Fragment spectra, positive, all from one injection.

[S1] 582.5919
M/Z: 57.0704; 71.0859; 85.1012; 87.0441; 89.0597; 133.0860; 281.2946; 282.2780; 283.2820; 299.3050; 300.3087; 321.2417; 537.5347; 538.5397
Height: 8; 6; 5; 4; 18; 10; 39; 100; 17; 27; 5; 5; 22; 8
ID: Best ion formula, uncertain: C36H76N3O2+. Observed at 332 s.
Assigned peaks: m/z 57.0704 C4H9+ | m/z 71.0859 C5H11+ | m/z 85.1012 C6H13+ | m/z 281.2946 C18H37N2+ | m/z 282.2780 C18H36NO+ | m/z 299.3050 C18H39N2O+ | m/z 537.5347 C34H69N2O2+ (loss of C2H7N)
Candidates for C36H72N2O2 [M+NH4]+, with the chance of each: N-[2-(hexadecanoylamino)ethyl]octadecanamide, CCCCCCCCCCCCCCCCCC(=O)NCCNC(=O)CCCCCCCCCCCCCCC (0.16) | other (0.84)

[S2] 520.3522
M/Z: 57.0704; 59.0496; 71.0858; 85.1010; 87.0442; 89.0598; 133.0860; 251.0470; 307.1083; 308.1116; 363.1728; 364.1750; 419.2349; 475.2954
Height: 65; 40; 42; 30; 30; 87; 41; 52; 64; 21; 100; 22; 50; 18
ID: C30H51NO4P+; most likely C30H47O4P as [M+NH4]+. No structure assigned. Observed at 333 s.
Assigned peaks: m/z 57.0704 C4H9+ | m/z 59.0496 C3H7O+ | m/z 71.0858 C5H11+ | m/z 85.1010 C6H13+ | m/z 251.0470 C12H12O4P+ | m/z 307.1083 C16H20O4P+ | m/z 363.1728 C20H28O4P+ | m/z 419.2349 C24H36O4P+ | m/z 475.2954 C28H44O4P+ (loss of C2H7N)
Candidates for C30H47O4P [M+NH4]+, with the chance of each: bis(2,4-ditert-butylphenyl) ethyl phosphate, CCOP(=O)(Oc1ccc(C(C)(C)C)cc1C(C)(C)C)Oc1ccc(C(C)(C)C)cc1C(C)(C)C (0.45) | other (0.55)

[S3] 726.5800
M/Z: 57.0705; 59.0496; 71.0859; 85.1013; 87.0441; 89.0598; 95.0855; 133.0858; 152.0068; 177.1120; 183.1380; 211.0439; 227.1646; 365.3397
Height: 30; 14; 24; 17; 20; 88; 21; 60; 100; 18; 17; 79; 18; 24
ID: Small ions: 95.0855 C7H11+, 89.0598 C4H9O2+, 87.0441 C4H7O2+, 85.1013 C6H13+, 71.0859 C5H11+, 59.0496 C3H7O+, 57.0705 C4H9+. Often a marker: 89.0598 (polyethylene glycol unit); isomers are possible. Observed at 326 s.

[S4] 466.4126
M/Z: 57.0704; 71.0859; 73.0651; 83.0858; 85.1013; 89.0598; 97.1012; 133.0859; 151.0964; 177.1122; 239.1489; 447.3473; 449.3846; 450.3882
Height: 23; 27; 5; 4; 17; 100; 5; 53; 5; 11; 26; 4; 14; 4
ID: [M+NH4]+ of C25H52O6; a weak lead is CCCCCCCCCCCCCCCOCCOCCOCCOCCOCCO or something close to it. Likely class: Organooxygen compounds. Observed at 320 s.
Assigned peaks: m/z 57.0704 C4H9+ | m/z 71.0859 C5H11+ | m/z 73.0651 C4H9O+ | m/z 83.0858 C6H11+ | m/z 85.1013 C6H13+ | m/z 97.1012 C7H13+ | m/z 151.0964 C6H15O4+ | m/z 239.1489 C10H23O6+ | m/z 449.3846 C25H53O6+ (loss of NH3)
Candidates for C25H52O6 [M+NH4]+, with the chance of each: CCCCCCCCCCCCCCCOCCOCCOCCOCCOCCO (0.56) | other (0.44)

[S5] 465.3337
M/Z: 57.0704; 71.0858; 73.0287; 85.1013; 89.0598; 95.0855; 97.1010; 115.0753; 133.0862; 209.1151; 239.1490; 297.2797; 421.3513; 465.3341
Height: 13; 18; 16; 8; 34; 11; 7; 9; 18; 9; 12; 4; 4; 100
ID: Best ion formula, uncertain: C29H46NaO3+. This ion alone may not settle the call. Observed at 327 s.
Assigned peaks: m/z 57.0704 C4H9+ | m/z 71.0858 C5H11+ | m/z 73.0287 C3H5O2+ | m/z 85.1013 C6H13+ | m/z 95.0855 C7H11+ | m/z 97.1010 C7H13+ | m/z 115.0753 C6H11O2+ | m/z 209.1151 C10H18NaO3+ | m/z 297.2797 C19H37O2+ | m/z 465.3341 precursor

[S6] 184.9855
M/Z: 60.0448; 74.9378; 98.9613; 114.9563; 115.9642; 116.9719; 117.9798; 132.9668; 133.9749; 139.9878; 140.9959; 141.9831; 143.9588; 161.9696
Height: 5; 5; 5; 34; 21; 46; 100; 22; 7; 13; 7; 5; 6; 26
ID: Likely inorganic or metal-containing ion. Observed at 337 s.

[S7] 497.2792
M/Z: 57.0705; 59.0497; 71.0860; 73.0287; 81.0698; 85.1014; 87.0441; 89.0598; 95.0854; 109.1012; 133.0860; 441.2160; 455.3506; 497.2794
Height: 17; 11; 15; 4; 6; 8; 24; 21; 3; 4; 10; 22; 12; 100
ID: C28H43NaO4P+; most likely C28H43O4P as [M+Na]+. No structure assigned. This ion alone may not settle the call. Observed at 336 s.
Assigned peaks: m/z 57.0705 C4H9+ | m/z 59.0497 C3H7O+ | m/z 71.0860 C5H11+ | m/z 81.0698 C6H9+ | m/z 85.1014 C6H13+ | m/z 95.0854 C7H11+ | m/z 109.1012 C8H13+ | m/z 441.2160 C24H35NaO4P+ (loss of C4H8) | m/z 497.2794 precursor

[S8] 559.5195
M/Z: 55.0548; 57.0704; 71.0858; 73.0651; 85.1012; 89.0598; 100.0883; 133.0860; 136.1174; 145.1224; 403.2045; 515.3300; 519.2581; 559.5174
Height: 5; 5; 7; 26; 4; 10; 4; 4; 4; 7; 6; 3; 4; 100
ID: Best ion formula, uncertain: C34H68N2NaO2+. This ion alone may not settle the call. Observed at 334 s.
Assigned peaks: m/z 55.0548 C4H7+ | m/z 57.0704 C4H9+ | m/z 71.0858 C5H11+ | m/z 73.0651 C4H9O+ | m/z 85.1012 C6H13+ | m/z 145.1224 C8H17O2+ | m/z 559.5174 precursor

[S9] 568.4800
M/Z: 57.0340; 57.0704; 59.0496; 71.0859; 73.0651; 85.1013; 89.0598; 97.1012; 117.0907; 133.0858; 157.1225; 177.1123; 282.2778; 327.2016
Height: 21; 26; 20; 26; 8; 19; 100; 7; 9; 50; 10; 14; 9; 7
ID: [M+NH4]+ of C30H62O8; a weak lead is CCCCCCCCCCCCCCCCOCCOCCOCCOCCOCCOCCOCCO or something close to it. Observed at 330 s.
Assigned peaks: m/z 57.0340 C3H5O+ | m/z 57.0704 C4H9+ | m/z 59.0496 C3H7O+ | m/z 71.0859 C5H11+ | m/z 73.0651 C4H9O+ | m/z 85.1013 C6H13+ | m/z 97.1012 C7H13+ | m/z 117.0907 C6H13O2+ | m/z 157.1225 C9H17O2+ | m/z 282.2778 C18H36NO+ | m/z 327.2016 C14H31O8+
Candidates for C30H62O8 [M+NH4]+, with the chance of each: CCCCCCCCCCCCCCCCOCCOCCOCCOCCOCCOCCOCCO (0.63) | other (0.37)

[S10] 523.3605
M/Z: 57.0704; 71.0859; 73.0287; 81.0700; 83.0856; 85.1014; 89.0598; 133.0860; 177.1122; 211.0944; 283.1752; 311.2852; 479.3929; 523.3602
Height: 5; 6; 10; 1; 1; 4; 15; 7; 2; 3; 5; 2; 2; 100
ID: Best ion formula, uncertain: C28H52NaO7+. Observed at 322 s.
Assigned peaks: m/z 57.0704 C4H9+ | m/z 71.0859 C5H11+ | m/z 73.0287 C3H5O2+ | m/z 81.0700 C6H9+ | m/z 83.0856 C6H11+ | m/z 85.1014 C6H13+ | m/z 211.0944 C9H16NaO4+ | m/z 283.1752 C12H27O7+ | m/z 523.3602 precursor

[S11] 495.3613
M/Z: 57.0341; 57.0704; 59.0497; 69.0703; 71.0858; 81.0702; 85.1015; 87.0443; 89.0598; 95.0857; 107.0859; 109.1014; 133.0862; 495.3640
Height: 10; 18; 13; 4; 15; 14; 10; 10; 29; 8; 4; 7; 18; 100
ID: Best ion formula, uncertain: C27H52NaO6+. This ion alone may not settle the call. Observed at 324 s.
Assigned peaks: m/z 57.0341 C3H5O+ | m/z 57.0704 C4H9+ | m/z 59.0497 C3H7O+ | m/z 69.0703 C5H9+ | m/z 71.0858 C5H11+ | m/z 81.0702 C6H9+ | m/z 85.1015 C6H13+ | m/z 87.0443 C4H7O2+ | m/z 95.0857 C7H11+ | m/z 107.0859 C8H11+ | m/z 109.1014 C8H13+ | m/z 495.3640 precursor

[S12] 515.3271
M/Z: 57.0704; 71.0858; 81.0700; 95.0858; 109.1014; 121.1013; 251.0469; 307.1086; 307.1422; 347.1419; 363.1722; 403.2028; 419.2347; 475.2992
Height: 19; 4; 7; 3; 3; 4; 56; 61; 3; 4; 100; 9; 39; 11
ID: Best ion formula, uncertain: C31H48O4P+. Observed at 335 s.
Assigned peaks: m/z 57.0704 C4H9+ | m/z 81.0700 C6H9+ | m/z 121.1013 C9H13+ | m/z 251.0469 C12H12O4P+ | m/z 307.1086 C16H20O4P+ | m/z 363.1722 C20H28O4P+ | m/z 403.2028 C23H32O4P+ | m/z 419.2347 C24H36O4P+ (loss of C7H12) | m/z 475.2992 C28H44O4P+ (loss of C3H4)
Candidates for C31H47O4P [M+H]+, with the chance of each: C=C(C)OP(=O)(Oc1ccc(C(C)(C)C)cc1C(C)(C)C)Oc1ccc(C(C)(C)C)cc1C(C)(C)C (in silico) (0.13) | other (0.87)

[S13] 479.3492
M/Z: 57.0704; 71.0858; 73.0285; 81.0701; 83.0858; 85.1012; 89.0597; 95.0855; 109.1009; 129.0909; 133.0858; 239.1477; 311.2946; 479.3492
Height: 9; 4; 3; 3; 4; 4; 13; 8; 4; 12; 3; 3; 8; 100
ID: C30H48NaO3+; most likely C30H48O3 as [M+Na]+. No structure assigned. A better scan would help confirm this. Observed at 336 s.
Assigned peaks: m/z 57.0704 C4H9+ | m/z 71.0858 C5H11+ | m/z 73.0285 C3H5O2+ | m/z 81.0701 C6H9+ | m/z 83.0858 C6H11+ | m/z 85.1012 C6H13+ | m/z 95.0855 C7H11+ | m/z 109.1009 C8H13+ | m/z 129.0909 C7H13O2+ | m/z 311.2946 C20H39O2+ | m/z 479.3492 precursor
Candidates for C30H48O3 [M+Na]+, with the chance of each: Testosterone undecanoate, CCCCCCCCCCC(=O)OC1CCC2C3CCC4=CC(=O)CCC4(C)C3CCC12C (0.34) | Nandrolone laurate, CCCCCCCCCCCC(=O)OC1CCC2C3CCC4=CC(=O)CCC4C3CCC12C (0.18) | CC(=CCC(=O)C1=C(C)C(=O)C(C)=C(C)C1=O)CCCC(C)CCCC(C)CCCC(C)C (0.06) | CC(C)CCCC(C)C1CCC2C3CCC4CC5(CCC4(C)C3CCC12C)CC(=O)OC5=O (0.03) | other (0.39)

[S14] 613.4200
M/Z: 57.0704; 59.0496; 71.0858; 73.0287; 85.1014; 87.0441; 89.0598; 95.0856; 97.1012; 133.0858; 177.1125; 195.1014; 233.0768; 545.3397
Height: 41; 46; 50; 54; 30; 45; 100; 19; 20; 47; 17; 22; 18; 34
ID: Small ions: 97.1012 C7H13+, 95.0856 C7H11+, 89.0598 C4H9O2+, 87.0441 C4H7O2+, 85.1014 C6H13+, 73.0287 C3H5O2+, 71.0858 C5H11+, 59.0496 C3H7O+, 57.0704 C4H9+. Often a marker: 89.0598 (polyethylene glycol unit); isomers are possible. Observed at 320 s.

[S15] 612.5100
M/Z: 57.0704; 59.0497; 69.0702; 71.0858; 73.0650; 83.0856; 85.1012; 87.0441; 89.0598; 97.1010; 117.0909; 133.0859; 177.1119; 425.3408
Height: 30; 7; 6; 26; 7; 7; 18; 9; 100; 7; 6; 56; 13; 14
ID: Small ions: 97.1010 C7H13+, 89.0598 C4H9O2+, 87.0441 C4H7O2+, 85.1012 C6H13+, 83.0856 C6H11+, 71.0858 C5H11+, 69.0702 C5H9+, 59.0497 C3H7O+, 57.0704 C4H9+. Often a marker: 89.0598 (polyethylene glycol unit); isomers are possible. Observed at 329 s.

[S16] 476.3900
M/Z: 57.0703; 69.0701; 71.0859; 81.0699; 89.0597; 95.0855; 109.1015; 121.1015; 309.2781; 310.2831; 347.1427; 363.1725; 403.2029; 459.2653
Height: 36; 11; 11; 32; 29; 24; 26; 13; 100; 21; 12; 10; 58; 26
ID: Small ions: 121.1015 C9H13+, 109.1015 C8H13+, 95.0855 C7H11+, 89.0597 C4H9O2+, 81.0699 C6H9+, 71.0859 C5H11+, 69.0701 C5H9+, 57.0703 C4H9+. Often a marker: 89.0597 (polyethylene glycol unit); isomers are possible. Observed at 323 s.

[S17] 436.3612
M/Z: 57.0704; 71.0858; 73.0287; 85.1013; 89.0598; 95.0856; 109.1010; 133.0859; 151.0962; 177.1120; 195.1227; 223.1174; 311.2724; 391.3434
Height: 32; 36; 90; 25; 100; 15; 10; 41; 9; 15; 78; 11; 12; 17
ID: C23H50NO6+; most likely C23H46O6 as [M+NH4]+. No structure assigned. Observed at 325 s.
Assigned peaks: m/z 57.0704 C4H9+ | m/z 71.0858 C5H11+ | m/z 73.0287 C3H5O2+ | m/z 85.1013 C6H13+ | m/z 95.0856 C7H11+ | m/z 109.1010 C8H13+ | m/z 151.0962 C6H15O4+ | m/z 195.1227 C8H19O5+ | m/z 223.1174 C9H19O6+ | m/z 391.3434 C22H47O5+ (loss of CH3NO)
Candidates for C23H46O6 [M+NH4]+, with the chance of each: CCCCCCCCCCCCCCOCCOCCOCCOCCOC=O (in silico) (0.21) | other (0.79)

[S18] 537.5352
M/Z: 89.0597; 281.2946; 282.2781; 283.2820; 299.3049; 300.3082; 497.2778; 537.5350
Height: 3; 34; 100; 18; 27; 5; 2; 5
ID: [M+H]+ of C34H68N2O2; a weak lead is N-[2-(hexadecanoylamino)ethyl]hexadecanamide, CCCCCCCCCCCCCCCC(=O)NCCNC(=O)CCCCCCCCCCCCCCC or something close to it. Observed at 331 s.
Assigned peaks: m/z 281.2946 C18H37N2+ | m/z 282.2781 C18H36NO+ | m/z 299.3049 C18H39N2O+ | m/z 537.5350 precursor
Candidates for C34H68N2O2 [M+H]+, with the chance of each: N-[2-(hexadecanoylamino)ethyl]hexadecanamide, CCCCCCCCCCCCCCCC(=O)NCCNC(=O)CCCCCCCCCCCCCCC (0.68) | other (0.32)

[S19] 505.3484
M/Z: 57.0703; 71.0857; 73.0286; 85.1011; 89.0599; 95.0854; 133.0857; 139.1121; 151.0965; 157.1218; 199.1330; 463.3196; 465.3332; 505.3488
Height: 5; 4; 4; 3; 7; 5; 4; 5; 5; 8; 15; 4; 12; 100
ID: C28H50NaO6+; most likely C28H50O6 as [M+Na]+. No structure assigned. This ion alone may not settle the call. Observed at 330 s.
Assigned peaks: m/z 57.0703 C4H9+ | m/z 71.0857 C5H11+ | m/z 73.0286 C3H5O2+ | m/z 85.1011 C6H13+ | m/z 95.0854 C7H11+ | m/z 139.1121 C9H15O+ | m/z 151.0965 C6H15O4+ | m/z 157.1218 C9H17O2+ | m/z 199.1330 C11H19O3+ | m/z 505.3488 precursor

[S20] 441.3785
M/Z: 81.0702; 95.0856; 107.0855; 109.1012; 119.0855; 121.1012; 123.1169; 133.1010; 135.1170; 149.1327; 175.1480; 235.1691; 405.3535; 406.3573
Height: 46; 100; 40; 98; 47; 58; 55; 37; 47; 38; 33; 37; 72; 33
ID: Small ions: 149.1327 C11H17+, 135.1170 C10H15+, 133.1010 C10H13+, 123.1169 C9H15+, 121.1012 C9H13+, 119.0855 C9H11+, 109.1012 C8H13+, 107.0855 C8H11+, 95.0856 C7H11+, 81.0702 C6H9+. Observed at 321 s.

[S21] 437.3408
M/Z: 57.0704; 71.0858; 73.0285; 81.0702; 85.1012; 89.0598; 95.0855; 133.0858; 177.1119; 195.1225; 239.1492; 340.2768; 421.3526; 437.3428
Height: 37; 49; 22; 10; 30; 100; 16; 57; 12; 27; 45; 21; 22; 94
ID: Best ion formula, uncertain: C30H45O2+. This ion alone may not settle the call. Observed at 329 s.
Assigned peaks: m/z 57.0704 C4H9+ | m/z 71.0858 C5H11+ | m/z 73.0285 C3H5O2+ | m/z 81.0702 C6H9+ | m/z 85.1012 C6H13+ | m/z 95.0855 C7H11+ | m/z 340.2768 C24H36O+• | m/z 437.3428 precursor

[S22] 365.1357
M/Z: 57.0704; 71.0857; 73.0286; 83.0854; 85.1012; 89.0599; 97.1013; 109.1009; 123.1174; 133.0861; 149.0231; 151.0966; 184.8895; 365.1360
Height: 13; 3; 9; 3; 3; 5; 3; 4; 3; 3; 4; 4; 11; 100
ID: Best ion formula, uncertain: C20H22NaO5+. Observed at 328 s.
Assigned peaks: m/z 57.0704 C4H9+ | m/z 71.0857 C5H11+ | m/z 73.0286 C3H5O2+ | m/z 83.0854 C6H11+ | m/z 85.1012 C6H13+ | m/z 97.1013 C7H13+ | m/z 109.1009 C8H13+ | m/z 123.1174 C9H15+ | m/z 149.0231 C8H5O3+ | m/z 151.0966 C6H15O4+ | m/z 365.1360 precursor

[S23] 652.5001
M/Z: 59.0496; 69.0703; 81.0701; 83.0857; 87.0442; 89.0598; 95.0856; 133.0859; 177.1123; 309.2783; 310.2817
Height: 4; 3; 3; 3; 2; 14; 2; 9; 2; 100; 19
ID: [M+NH4]+ of C34H66O10; a weak lead is CCCCCCCCC=CCCCCCCCC(=O)OCCOCCOCCOCCOCCOCCOCCOCCO or something close to it. Likely class: Fatty Acyls. Observed at 319 s.
Assigned peaks: m/z 59.0496 C3H7O+ | m/z 309.2783 C20H37O2+
Candidates for C34H66O10 [M+NH4]+, with the chance of each: CCCCCCCCC=CCCCCCCCC(=O)OCCOCCOCCOCCOCCOCCOCCOCCO (0.59) | other (0.41)

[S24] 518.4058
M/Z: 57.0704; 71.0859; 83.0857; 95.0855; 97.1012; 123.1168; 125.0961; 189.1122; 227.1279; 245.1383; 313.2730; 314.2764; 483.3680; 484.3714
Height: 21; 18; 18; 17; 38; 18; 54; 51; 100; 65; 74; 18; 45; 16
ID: Best ion formula, uncertain: C28H56NO7+. Observed at 320 s.
Assigned peaks: m/z 57.0704 C4H9+ | m/z 71.0859 C5H11+ | m/z 83.0857 C6H11+ | m/z 95.0855 C7H11+ | m/z 97.1012 C7H13+ | m/z 123.1168 C9H15+ | m/z 125.0961 C8H13O+ | m/z 189.1122 C9H17O4+ | m/z 227.1279 C12H19O4+ | m/z 245.1383 C12H21O5+ | m/z 313.2730 C19H37O3+ | m/z 483.3680 C28H51O6+ (loss of H2O + NH3)

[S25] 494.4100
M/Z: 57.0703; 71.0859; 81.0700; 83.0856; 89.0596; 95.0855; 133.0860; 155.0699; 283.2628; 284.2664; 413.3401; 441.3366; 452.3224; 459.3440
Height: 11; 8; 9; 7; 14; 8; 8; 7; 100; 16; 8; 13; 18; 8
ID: Small ions: 95.0855 C7H11+, 89.0596 C4H9O2+, 83.0856 C6H11+, 81.0700 C6H9+, 71.0859 C5H11+, 57.0703 C4H9+. Observed at 318 s.

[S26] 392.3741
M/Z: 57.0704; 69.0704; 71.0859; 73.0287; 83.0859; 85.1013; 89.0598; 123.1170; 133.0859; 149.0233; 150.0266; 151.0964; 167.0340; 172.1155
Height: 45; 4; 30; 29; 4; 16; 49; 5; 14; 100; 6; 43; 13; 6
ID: Ion formula C22H50NO4+; adduct and structure open. Observed at 334 s.
Assigned peaks: m/z 57.0704 C4H9+ | m/z 69.0704 C5H9+ | m/z 71.0859 C5H11+ | m/z 73.0287 C3H5O2+ | m/z 83.0859 C6H11+ | m/z 85.1013 C6H13+ | m/z 123.1170 C9H15+ | m/z 151.0964 C6H15O4+

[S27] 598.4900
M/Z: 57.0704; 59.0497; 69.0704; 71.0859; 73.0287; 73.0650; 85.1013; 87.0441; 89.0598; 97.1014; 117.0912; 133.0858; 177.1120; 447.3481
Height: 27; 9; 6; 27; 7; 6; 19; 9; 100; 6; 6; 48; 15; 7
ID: [M+NH4]+ of C31H64O9; a weak lead is CCCCCCCCCCCCCCCOCCOCCOCCOCCOCCOCCOCCOCCO or something close to it. Likely class: Organooxygen compounds. Observed at 318 s.
Assigned peaks: m/z 57.0704 C4H9+ | m/z 59.0497 C3H7O+ | m/z 69.0704 C5H9+ | m/z 71.0859 C5H11+ | m/z 73.0287 C3H5O2+ | m/z 73.0650 C4H9O+ | m/z 85.1013 C6H13+ | m/z 87.0441 C4H7O2+ | m/z 97.1014 C7H13+ | m/z 117.0912 C6H13O2+
Candidates for C31H64O9 [M+NH4]+, with the chance of each: CCCCCCCCCCCCCCCOCCOCCOCCOCCOCCOCCOCCOCCO (0.63) | other (0.37)

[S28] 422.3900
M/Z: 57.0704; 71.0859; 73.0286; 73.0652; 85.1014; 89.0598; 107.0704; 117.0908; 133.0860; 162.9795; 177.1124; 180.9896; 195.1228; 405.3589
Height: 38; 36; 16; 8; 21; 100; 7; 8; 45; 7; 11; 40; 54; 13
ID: Small ions: 107.0704 C4H11O3+, 89.0598 C4H9O2+, 85.1014 C6H13+, 73.0652 C4H9O+, 73.0286 C3H5O2+, 71.0859 C5H11+, 57.0704 C4H9+. Often a marker: 89.0598 (polyethylene glycol unit); isomers are possible. Observed at 322 s.

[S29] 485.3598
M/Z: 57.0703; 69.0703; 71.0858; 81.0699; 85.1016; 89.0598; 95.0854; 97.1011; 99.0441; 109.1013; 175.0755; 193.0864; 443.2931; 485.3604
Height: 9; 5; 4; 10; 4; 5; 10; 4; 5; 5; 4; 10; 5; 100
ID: Best ion formula, uncertain: C29H50NaO4+. Observed at 328 s.
Assigned peaks: m/z 57.0703 C4H9+ | m/z 69.0703 C5H9+ | m/z 71.0858 C5H11+ | m/z 81.0699 C6H9+ | m/z 85.1016 C6H13+ | m/z 95.0854 C7H11+ | m/z 97.1011 C7H13+ | m/z 99.0441 C5H7O2+ | m/z 109.1013 C8H13+ | m/z 175.0755 C11H11O2+ | m/z 193.0864 C11H13O3+ | m/z 485.3604 precursor

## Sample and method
Organism or sample type: Homo sapiens
Acquired on: Q Exactive
Run details: method: C18 reverse phase, positive ESI, Q Exactive; material: oral cavity swab; extract: ethanol-water (9:1); time: day 8
Tags: SEED, untargeted metabolomics, fecal
